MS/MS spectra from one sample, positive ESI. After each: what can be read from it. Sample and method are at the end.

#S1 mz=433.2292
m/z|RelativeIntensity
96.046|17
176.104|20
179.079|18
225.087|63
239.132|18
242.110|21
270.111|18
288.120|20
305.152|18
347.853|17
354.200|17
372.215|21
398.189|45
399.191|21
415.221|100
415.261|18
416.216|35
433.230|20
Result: Losses from the precursor: H2O to 415.221, H2O + NH3 to 398.189. No confident formula. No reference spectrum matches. It comes off at 2.2 min.

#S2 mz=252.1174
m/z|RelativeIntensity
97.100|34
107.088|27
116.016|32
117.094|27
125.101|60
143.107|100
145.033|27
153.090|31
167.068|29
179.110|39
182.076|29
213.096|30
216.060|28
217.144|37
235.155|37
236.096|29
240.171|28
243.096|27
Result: Low-mass fragments fit 97.100 C7H13+. No confident formula. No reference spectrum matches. It comes off at 2.7 min.

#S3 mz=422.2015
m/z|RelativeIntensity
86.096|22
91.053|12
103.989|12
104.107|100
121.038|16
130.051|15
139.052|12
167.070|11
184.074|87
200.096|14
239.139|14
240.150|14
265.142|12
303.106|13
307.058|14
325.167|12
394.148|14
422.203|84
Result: Low-mass fragments fit 104.107 C5H14NO+, 86.096 C5H12N+. Commonly read as 104.107 (choline), though other structures fit. No confident formula. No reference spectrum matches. It comes off at 3.4 min.

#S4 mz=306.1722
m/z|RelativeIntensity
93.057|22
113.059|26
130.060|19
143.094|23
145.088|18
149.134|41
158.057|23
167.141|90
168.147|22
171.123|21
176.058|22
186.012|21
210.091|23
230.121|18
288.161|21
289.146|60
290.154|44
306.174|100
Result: Losses from the precursor: NH3 to 289.146, H2O to 288.161. Low-mass fragments fit 149.134 C11H17+. No confident formula. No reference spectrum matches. It comes off at 3.8 min.

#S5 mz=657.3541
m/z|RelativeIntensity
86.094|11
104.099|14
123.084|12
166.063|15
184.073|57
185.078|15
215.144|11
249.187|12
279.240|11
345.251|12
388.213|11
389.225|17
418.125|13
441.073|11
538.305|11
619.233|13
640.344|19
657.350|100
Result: No confident formula. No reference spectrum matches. It comes off at 3.9 min.

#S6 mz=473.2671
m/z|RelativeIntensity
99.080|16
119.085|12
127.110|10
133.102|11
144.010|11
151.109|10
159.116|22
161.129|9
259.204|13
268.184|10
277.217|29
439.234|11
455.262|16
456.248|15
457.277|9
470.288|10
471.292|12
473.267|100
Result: No confident formula. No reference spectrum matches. It comes off at 4.5 min.

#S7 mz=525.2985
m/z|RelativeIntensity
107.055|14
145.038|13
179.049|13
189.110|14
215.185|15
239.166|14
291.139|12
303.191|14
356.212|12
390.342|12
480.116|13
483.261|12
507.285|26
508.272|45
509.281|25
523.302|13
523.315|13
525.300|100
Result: Losses from the precursor: NH3 to 508.272, H2O to 507.285. No confident formula. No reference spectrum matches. It comes off at 5.0 min.

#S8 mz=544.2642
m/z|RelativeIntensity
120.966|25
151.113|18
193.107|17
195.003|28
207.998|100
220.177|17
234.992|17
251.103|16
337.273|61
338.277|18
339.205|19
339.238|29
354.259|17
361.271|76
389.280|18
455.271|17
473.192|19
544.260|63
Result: No confident formula. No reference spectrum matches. It comes off at 5.5 min.

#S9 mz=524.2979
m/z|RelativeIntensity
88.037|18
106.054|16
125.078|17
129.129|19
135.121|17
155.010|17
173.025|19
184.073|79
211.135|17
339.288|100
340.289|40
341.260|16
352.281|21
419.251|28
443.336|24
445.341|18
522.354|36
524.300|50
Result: Likely the lipid LPS 18:1 (C24H46NO9P, [M+H]+). It comes off at 6.0 min.
Peak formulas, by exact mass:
  129.129: C8H17O+
  155.010: C3H8O5P+
  184.073: C5H15NO4P+
  339.288: C21H39O3+
  352.281: C21H38NO3+
  524.300: C24H47NO9P+ (precursor)

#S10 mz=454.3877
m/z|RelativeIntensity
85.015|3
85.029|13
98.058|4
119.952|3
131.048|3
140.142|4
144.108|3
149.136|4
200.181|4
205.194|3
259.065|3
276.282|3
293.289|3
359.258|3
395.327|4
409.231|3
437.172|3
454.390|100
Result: Low-mass fragments fit 140.142 C9H18N+, 85.029 C4H5O2+. No confident formula. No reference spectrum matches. It comes off at 6.8 min.

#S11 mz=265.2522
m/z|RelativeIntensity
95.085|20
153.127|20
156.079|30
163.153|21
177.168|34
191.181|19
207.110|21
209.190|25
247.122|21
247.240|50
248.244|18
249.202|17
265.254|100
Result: C18H33O+; most likely C18H32O as [M+H]+. No structure assigned. It comes off at 7.8 min.

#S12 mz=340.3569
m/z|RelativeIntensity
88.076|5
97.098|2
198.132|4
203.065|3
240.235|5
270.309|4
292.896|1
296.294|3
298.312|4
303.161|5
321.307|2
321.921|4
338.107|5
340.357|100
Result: Losses from the precursor: C3H6 to 298.312. Low-mass fragments fit 88.076 C4H10NO+. No confident formula. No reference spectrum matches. It comes off at 8.6 min.

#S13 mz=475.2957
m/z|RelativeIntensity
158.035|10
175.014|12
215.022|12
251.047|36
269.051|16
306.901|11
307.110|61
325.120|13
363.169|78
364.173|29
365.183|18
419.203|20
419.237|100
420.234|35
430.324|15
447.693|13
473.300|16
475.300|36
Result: Best ion formula, uncertain: C28H44O4P+. It comes off at 9.0 min.
Structure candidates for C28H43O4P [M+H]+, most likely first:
  CC(C)(C)CC(C)(C)c1ccc(OP(=O)(O)Oc2ccc(C(C)(C)CC(C)(C)C)cc2)cc1 9%
  bis(2,4-ditert-butylphenyl) hydrogen phosphate, CC(C)(C)c1ccc(OP(=O)(O)Oc2ccc(C(C)(C)C)cc2C(C)(C)C)c(C(C)(C)C)c1 5%
  not listed 86%
Peak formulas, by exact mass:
  175.014: C6H8O4P+
  307.110: C16H20O4P+
  363.169: C20H28O4P+
  419.237: C24H36O4P+ (C4H8 lost)
  475.300: C28H44O4P+ (precursor)

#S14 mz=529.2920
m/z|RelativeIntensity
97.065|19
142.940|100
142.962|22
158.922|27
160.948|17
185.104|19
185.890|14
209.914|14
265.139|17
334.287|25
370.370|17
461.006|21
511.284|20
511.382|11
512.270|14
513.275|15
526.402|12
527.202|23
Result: Losses from the precursor: NH3 to 512.270, H2O to 511.284. No confident formula. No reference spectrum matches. It comes off at 9.9 min.

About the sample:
Source: Homo sapiens
Instrument: maXis
Run details: material: skin swab, armpit; method: reverse phase C18, positive ESI, Maxis Impact II; clinical group: healthy; time: Week 9
Data set: Lululemon clothes study
Keywords: clothes, beauty
MassIVE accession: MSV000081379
